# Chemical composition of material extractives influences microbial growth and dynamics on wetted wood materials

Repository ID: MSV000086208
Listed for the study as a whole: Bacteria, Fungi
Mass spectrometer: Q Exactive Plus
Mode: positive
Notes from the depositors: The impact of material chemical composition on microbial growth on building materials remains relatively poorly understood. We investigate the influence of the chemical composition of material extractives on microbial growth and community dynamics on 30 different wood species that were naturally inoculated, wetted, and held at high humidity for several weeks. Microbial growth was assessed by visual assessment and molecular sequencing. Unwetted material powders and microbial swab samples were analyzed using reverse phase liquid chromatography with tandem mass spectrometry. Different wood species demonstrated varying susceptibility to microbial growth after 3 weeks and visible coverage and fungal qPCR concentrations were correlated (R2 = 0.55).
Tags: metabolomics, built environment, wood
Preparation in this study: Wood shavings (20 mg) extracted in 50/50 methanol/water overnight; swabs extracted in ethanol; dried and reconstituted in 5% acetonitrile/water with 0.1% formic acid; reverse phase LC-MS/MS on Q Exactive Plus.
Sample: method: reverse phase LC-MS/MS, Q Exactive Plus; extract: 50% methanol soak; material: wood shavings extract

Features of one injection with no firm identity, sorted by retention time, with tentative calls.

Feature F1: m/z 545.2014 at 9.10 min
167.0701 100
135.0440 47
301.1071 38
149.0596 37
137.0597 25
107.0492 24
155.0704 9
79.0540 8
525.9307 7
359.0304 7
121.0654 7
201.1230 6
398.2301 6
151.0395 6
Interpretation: C28H33O11+; most likely C28H32O11 as [M+H]+. No structure assigned.
Peak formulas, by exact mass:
  m/z 79.0540 C6H7+
  m/z 107.0492 C7H7O+
  m/z 121.0654 C8H9O+
  m/z 135.0440 C8H7O2+
  m/z 137.0597 C8H9O2+
  m/z 149.0596 C9H9O2+
  m/z 151.0395 C8H7O3+
  m/z 155.0704 C8H11O3+
  m/z 167.0701 C9H11O3+
  m/z 301.1071 C17H17O5+

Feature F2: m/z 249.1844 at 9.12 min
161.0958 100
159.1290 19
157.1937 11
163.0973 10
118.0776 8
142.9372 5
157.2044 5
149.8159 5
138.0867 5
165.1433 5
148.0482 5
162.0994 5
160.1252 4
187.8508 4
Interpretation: Ion formula probably C16H25O2+. Possibly formed in the source.
Peak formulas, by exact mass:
  m/z 161.0958 C11H13O+ (C5H12O lost)

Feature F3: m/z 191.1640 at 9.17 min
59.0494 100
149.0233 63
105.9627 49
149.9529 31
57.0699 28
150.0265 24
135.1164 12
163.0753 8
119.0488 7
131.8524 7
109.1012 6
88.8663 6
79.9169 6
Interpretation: C10H23O3+; most likely C10H22O3 as [M+H]+. No structure assigned. Some main peaks are unassigned, so the spectrum may be mixed.

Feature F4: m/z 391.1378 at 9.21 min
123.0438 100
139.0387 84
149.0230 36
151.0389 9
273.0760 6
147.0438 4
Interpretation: Tentatively CC(C)COC(=O)OC1Cc2c(O)cc(O)cc2OC1c1ccc(O)c(O)c1 or a related isomer (C20H22O8, [M+H]+).
Peak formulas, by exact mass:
  m/z 123.0438 C7H7O2+
  m/z 139.0387 C7H7O3+
  m/z 147.0438 C9H7O2+
  m/z 149.0230 C8H5O3+
  m/z 151.0389 C8H7O3+
  m/z 273.0760 C15H13O5+

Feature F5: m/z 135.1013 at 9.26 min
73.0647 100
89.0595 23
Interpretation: [M+H]+ of C6H14O3, probably 2-(2-Ethoxyethoxy)ethanol, CCOCCOCCO. Class: Organooxygen compounds.
Peak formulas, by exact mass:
  m/z 73.0647 C4H9O+ (*CCOCC)
  m/z 89.0595 C4H9O2+ (C2H6O lost)
Structure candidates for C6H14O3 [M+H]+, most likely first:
  2-(2-Ethoxyethoxy)ethanol, CCOCCOCCO, p=80%
  none of these, p=20%

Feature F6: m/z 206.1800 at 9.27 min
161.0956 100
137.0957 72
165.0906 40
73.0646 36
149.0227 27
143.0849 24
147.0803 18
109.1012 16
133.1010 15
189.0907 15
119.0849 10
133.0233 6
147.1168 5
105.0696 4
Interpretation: No confident match or formula.

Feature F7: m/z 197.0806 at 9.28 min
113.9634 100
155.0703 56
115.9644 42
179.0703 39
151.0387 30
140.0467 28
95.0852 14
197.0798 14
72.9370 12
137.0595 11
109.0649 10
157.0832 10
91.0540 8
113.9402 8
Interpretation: C10H13O4+; most likely C10H12O4 as [M+H]+. No structure assigned.
Peak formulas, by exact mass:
  m/z 91.0540 C7H7+
  m/z 95.0852 C7H11+
  m/z 109.0649 C7H9O+ (C3H4O3 lost)
  m/z 137.0595 C8H9O2+ (C2H4O2 lost)
  m/z 140.0467 C7H8O3+•
  m/z 151.0387 C8H7O3+ (C2H6O lost)
  m/z 155.0703 C8H11O3+ (C2H2O lost)
  m/z 179.0703 C10H11O3+ (H2O lost)
  m/z 197.0798 precursor
Structure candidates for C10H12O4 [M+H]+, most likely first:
  beta-Hydroxypropiovanillone, COc1cc(C(=O)CCO)ccc1O, p=35%
  3-hydroxy-1-(3-hydroxy-4-methoxyphenyl)propan-1-one, COc1ccc(C(=O)CCO)cc1O, p=4%
  none of these, p=61%

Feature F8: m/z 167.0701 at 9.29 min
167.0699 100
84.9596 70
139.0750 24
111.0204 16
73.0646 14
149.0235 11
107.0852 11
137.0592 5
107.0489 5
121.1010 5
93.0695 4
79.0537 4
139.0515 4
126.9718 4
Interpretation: C9H11O3+; most likely C9H10O3 as [M+H]+. No structure assigned.

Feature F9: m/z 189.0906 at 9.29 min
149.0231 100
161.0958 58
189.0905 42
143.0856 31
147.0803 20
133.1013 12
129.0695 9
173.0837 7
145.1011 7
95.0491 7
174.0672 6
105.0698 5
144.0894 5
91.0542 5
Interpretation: Composition C12H13O2+; not identified further. A better scan would help confirm this.
Peak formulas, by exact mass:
  m/z 91.0542 C7H7+ (C5H6O2 lost)
  m/z 95.0491 C6H7O+ (C6H6O lost)
  m/z 105.0698 C8H9+ (C4H4O2 lost)
  m/z 129.0695 C10H9+ (C2H4O2 lost)
  m/z 133.1013 C10H13+ (C2O2 lost)
  m/z 143.0856 C11H11+ (CH2O2 lost)
  m/z 145.1011 C11H13+ (CO2 lost)
  m/z 147.0803 C10H11O+ (C2H2O lost)
  m/z 161.0958 C11H13O+ (CO lost)
  m/z 189.0905 precursor

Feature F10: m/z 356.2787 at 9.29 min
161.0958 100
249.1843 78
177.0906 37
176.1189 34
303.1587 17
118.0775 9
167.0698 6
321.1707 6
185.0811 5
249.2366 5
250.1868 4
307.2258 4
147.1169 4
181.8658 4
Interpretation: [M+NH4]+ of C20H34O4; best candidate, uncertain: 1,4-bis(2-tert-butylperoxypropan-2-yl)benzene, CC(C)(C)OOC(C)(C)c1ccc(C(C)(C)OOC(C)(C)C)cc1.
Peak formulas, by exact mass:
  m/z 161.0958 C11H13O+
  m/z 167.0698 C9H11O3+
  m/z 176.1189 C12H16O+•
  m/z 177.0906 C11H13O2+
  m/z 185.0811 C9H13O4+
  m/z 307.2258 C19H31O3+ (CH7NO lost)
Structure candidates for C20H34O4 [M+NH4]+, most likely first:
  1,4-bis(2-tert-butylperoxypropan-2-yl)benzene, CC(C)(C)OOC(C)(C)c1ccc(C(C)(C)OOC(C)(C)C)cc1, p=55%
  none of these, p=45%

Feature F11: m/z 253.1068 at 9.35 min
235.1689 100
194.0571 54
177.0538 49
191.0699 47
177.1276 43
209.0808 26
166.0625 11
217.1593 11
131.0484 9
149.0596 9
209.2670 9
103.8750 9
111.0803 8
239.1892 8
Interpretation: C13H17O5+; most likely C13H16O5 as [M+H]+. No structure assigned. A better scan would help confirm this.
Peak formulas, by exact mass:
  m/z 111.0803 C7H11O+
  m/z 131.0484 C9H7O+
  m/z 149.0596 C9H9O2+
  m/z 166.0625 C9H10O3+•
  m/z 177.0538 C10H9O3+ (C3H8O2 lost)
  m/z 191.0699 C11H11O3+ (C2H6O2 lost)
  m/z 194.0571 C10H10O4+•
  m/z 209.0808 C11H13O4+ (C2H4O lost)
Structure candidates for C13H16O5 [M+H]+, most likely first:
  COc1cc(C=CC=O)cc(OC)c1OCCO (in silico), p=10%
  none of these, p=90%

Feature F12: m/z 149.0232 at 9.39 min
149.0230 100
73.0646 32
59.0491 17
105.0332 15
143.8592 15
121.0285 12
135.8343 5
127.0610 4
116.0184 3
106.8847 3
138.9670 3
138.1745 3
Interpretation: Ion formula probably C8H5O3+. A better scan would help confirm this.

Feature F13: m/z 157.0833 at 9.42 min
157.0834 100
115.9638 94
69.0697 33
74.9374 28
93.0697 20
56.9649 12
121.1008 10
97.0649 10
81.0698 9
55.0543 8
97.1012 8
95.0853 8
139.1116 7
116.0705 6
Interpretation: Ion formula probably C6H14NaO3+. A better scan would help confirm this. Some main peaks are unassigned, so the spectrum may be mixed.

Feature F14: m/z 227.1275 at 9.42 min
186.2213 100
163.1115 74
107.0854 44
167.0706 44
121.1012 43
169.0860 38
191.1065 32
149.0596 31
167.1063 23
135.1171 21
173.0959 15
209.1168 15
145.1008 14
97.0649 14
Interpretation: C12H19O4+; most likely C12H18O4 as [M+H]+. No structure assigned.
Peak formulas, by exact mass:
  m/z 97.0649 C6H9O+
  m/z 107.0854 C8H11+
  m/z 121.1012 C9H13+
  m/z 135.1171 C10H15+ (C2H4O4 lost)
  m/z 145.1008 C11H13+ (CH6O4 lost)
  m/z 149.0596 C9H9O2+ (C3H10O2 lost)
  m/z 163.1115 C11H15O+ (CH2O2 + H2O lost)
  m/z 167.0706 C9H11O3+ (C3H8O lost)
  m/z 167.1063 C10H15O2+ (C2H4O2 lost)
  m/z 169.0860 C9H13O3+ (C3H6O lost)
  m/z 173.0959 C12H13O+ (3 H2O lost)
  m/z 191.1065 C12H15O2+ (2 H2O lost)
  m/z 209.1168 C12H17O3+ (H2O lost)

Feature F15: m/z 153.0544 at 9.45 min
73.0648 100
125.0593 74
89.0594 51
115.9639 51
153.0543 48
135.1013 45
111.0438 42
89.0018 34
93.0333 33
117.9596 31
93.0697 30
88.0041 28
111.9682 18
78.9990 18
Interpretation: Composition C8H9O3+; not identified further. Possibly formed in the source.

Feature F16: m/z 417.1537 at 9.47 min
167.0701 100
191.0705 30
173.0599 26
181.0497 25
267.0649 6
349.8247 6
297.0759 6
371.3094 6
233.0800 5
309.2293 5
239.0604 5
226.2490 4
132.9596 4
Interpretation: [M+H-H2O]+ of C22H26O9; best candidate, uncertain: Ciwujiatone, COc1cc(C(=O)C2COC(c3cc(OC)c(O)c(OC)c3)C2CO)cc(OC)c1O.
Peak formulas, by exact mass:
  m/z 167.0701 C9H11O3+
  m/z 173.0599 C11H9O2+
  m/z 181.0497 C9H9O4+
  m/z 191.0705 C11H11O3+
  m/z 233.0800 C13H13O4+
  m/z 267.0649 C16H11O4+
  m/z 297.0759 C17H13O5+
Structure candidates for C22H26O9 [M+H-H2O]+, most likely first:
  Ciwujiatone, COc1cc(C(=O)C2COC(c3cc(OC)c(O)c(OC)c3)C2CO)cc(OC)c1O, p=57%
  COc1cc(C2OCC3C2COC3(O)c2cc(OC)c(O)c(OC)c2)cc(OC)c1O (in silico), p=3%
  none of these, p=40%

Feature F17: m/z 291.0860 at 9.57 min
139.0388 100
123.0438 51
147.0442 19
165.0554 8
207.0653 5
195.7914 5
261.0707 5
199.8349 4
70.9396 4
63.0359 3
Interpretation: [M+H]+ of C15H14O6, probably epicatechin, Oc1cc(O)c2c(c1)OC(c1ccc(O)c(O)c1)C(O)C2. Class: Flavonoids.
Peak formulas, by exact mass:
  m/z 123.0438 C7H7O2+
  m/z 139.0388 C7H7O3+
  m/z 147.0442 C9H7O2+
  m/z 165.0554 C9H9O3+
  m/z 207.0653 C11H11O4+ (C4H4O2 lost)
Structure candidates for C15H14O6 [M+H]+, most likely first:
  epicatechin, Oc1cc(O)c2c(c1)OC(c1ccc(O)c(O)c1)C(O)C2, p=83%
  none of these, p=17%

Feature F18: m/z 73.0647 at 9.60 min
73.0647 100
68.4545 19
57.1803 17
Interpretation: Composition C4H9O+; not identified further. Possibly formed in the source.

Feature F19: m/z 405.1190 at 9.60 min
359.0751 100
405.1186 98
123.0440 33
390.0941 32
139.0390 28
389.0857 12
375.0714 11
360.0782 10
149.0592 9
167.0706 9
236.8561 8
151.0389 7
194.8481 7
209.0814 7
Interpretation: Ion formula probably C20H21O9+. A better scan would help confirm this.
Peak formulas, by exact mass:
  m/z 123.0440 C7H7O2+
  m/z 139.0390 C7H7O3+
  m/z 149.0592 C9H9O2+
  m/z 151.0389 C8H7O3+
  m/z 167.0706 C9H11O3+
  m/z 209.0814 C11H13O4+
  m/z 359.0751 C18H15O8+ (C2H6O lost)
  m/z 375.0714 C18H15O9+ (C2H6 lost)
  m/z 389.0857 C19H17O9+ (CH4 lost)
  m/z 390.0941 C19H18O9+•
  m/z 405.1186 precursor

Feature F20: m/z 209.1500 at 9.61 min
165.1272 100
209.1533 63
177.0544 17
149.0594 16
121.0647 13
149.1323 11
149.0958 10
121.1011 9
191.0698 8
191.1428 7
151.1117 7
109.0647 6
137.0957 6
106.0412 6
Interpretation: No annotation.

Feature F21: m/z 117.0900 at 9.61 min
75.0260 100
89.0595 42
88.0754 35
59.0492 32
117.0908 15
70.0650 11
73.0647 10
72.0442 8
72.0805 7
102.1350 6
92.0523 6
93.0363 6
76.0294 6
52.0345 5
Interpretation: Mass differences fit C2H4 to 89.0595. Fragments with one fitting formula: 89.0595 C4H9O2+, 88.0754 C4H10NO+, 73.0647 C4H9O+, 72.0805 C4H10N+, 72.0442 C3H6NO+, 70.0650 C4H8N+, 59.0492 C3H7O+. Possible markers: 89.0595 (polyethylene glycol unit).

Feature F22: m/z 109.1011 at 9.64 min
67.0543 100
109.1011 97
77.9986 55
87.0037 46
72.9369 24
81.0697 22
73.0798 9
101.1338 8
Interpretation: Ion formula probably C8H13+. A better scan would help confirm this.

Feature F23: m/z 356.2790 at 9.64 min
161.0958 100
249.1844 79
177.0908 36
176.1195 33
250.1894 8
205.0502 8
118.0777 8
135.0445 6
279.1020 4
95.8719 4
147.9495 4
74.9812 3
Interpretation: [M+NH4]+ of C20H34O4; best candidate, uncertain: 1,4-bis(2-tert-butylperoxypropan-2-yl)benzene, CC(C)(C)OOC(C)(C)c1ccc(C(C)(C)OOC(C)(C)C)cc1.
Peak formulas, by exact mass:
  m/z 135.0445 C8H7O2+
  m/z 161.0958 C11H13O+
  m/z 176.1195 C12H16O+•
  m/z 177.0908 C11H13O2+
Structure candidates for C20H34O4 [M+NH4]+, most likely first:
  1,4-bis(2-tert-butylperoxypropan-2-yl)benzene, CC(C)(C)OOC(C)(C)c1ccc(C(C)(C)OOC(C)(C)C)cc1, p=56%
  none of these, p=44%

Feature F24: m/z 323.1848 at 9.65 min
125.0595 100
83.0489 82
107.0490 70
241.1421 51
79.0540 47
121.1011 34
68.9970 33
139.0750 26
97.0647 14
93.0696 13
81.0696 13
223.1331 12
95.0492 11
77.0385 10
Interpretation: C18H27O5+; most likely C18H26O5 as [M+H]+. No structure assigned.
Peak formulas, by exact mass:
  m/z 68.9970 C3HO2+
  m/z 77.0385 C6H5+
  m/z 79.0540 C6H7+
  m/z 81.0696 C6H9+
  m/z 83.0489 C5H7O+
  m/z 93.0696 C7H9+
  m/z 95.0492 C6H7O+
  m/z 97.0647 C6H9O+
  m/z 107.0490 C7H7O+
  m/z 121.1011 C9H13+
  m/z 125.0595 C7H9O2+
  m/z 139.0750 C8H11O2+
  m/z 223.1331 C13H19O3+
  m/z 241.1421 C13H21O4+ (C5H6O lost)

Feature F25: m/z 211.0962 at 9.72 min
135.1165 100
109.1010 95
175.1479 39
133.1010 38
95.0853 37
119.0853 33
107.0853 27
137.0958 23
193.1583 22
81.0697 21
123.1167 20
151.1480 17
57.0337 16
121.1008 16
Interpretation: [M+H]+ of C11H14O4; best candidate, uncertain: 2-(2-Hydroxyethoxy)ethyl benzoate, O=C(OCCOCCO)c1ccccc1. Class: Benzene and substituted derivatives.
Peak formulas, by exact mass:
  m/z 57.0337 C3H5O+
  m/z 81.0697 C6H9+
  m/z 95.0853 C7H11+
  m/z 107.0853 C8H11+
  m/z 109.1010 C8H13+
  m/z 119.0853 C9H11+ (C2H4O4 lost)
  m/z 121.1008 C9H13+ (C2H2O4 lost)
  m/z 123.1167 C9H15+ (C2O4 lost)
  m/z 133.1010 C10H13+ (CH2O4 lost)
  m/z 137.0958 C9H13O+ (C2H2O3 lost)
Structure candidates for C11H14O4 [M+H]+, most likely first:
  2-(2-Hydroxyethoxy)ethyl benzoate, O=C(OCCOCCO)c1ccccc1, p=58%
  none of these, p=42%

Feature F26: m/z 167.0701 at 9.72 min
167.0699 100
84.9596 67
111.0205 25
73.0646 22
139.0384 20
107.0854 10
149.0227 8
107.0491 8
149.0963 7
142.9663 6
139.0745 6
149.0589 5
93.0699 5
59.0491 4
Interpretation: Ion formula probably C9H11O3+. Possibly formed in the source.

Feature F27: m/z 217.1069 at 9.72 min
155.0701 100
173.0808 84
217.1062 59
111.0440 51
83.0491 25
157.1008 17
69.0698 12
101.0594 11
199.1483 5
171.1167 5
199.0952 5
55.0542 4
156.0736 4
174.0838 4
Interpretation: [M+H]+ of C10H16O5; best candidate, uncertain: Lactone G (AA-DEG), O=C1CCCCC(=O)OCCOCCO1.
Peak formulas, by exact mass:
  m/z 55.0542 C4H7+
  m/z 69.0698 C5H9+
  m/z 83.0491 C5H7O+
  m/z 101.0594 C5H9O2+
  m/z 111.0440 C6H7O2+
  m/z 155.0701 C8H11O3+ (C2H6O2 lost)
  m/z 173.0808 C8H13O4+ (C2H4O lost)
  m/z 199.0952 C10H15O4+ (H2O lost)
  m/z 217.1062 precursor
Structure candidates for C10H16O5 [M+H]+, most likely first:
  Lactone G (AA-DEG), O=C1CCCCC(=O)OCCOCCO1, p=60%
  none of these, p=40%

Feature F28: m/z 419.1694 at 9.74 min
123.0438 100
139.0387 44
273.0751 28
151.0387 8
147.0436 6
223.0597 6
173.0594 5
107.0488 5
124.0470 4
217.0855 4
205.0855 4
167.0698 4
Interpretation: [M+H]+ of C22H26O8, probably CCCCCCOC(=O)OC1Cc2c(O)cc(O)cc2OC1c1ccc(O)c(O)c1.
Peak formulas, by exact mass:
  m/z 107.0488 C7H7O+ hydroxybenzyl
  m/z 123.0438 C7H7O2+
  m/z 139.0387 C7H7O3+
  m/z 147.0436 C9H7O2+
  m/z 151.0387 C8H7O3+
  m/z 173.0594 C11H9O2+
  m/z 223.0597 C11H11O5+
  m/z 273.0751 C15H13O5+ (*C1Cc2c(O)cc(O)cc2OC1c1ccc(O)c(O)c1)
Structure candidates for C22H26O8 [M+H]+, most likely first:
  CCCCCCOC(=O)OC1Cc2c(O)cc(O)cc2OC1c1ccc(O)c(O)c1, p=70%
  none of these, p=30%

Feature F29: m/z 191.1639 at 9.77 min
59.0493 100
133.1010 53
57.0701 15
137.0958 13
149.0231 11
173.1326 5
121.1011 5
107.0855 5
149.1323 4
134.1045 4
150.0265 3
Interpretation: C10H23O3+; most likely C10H22O3 as [M+H]+. No structure assigned. Class: Organooxygen compounds.
Peak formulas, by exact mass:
  m/z 57.0701 C4H9+
  m/z 59.0493 C3H7O+
  m/z 107.0855 C8H11+ (C2H12O3 lost)
  m/z 121.1011 C9H13+ (CH10O3 lost)
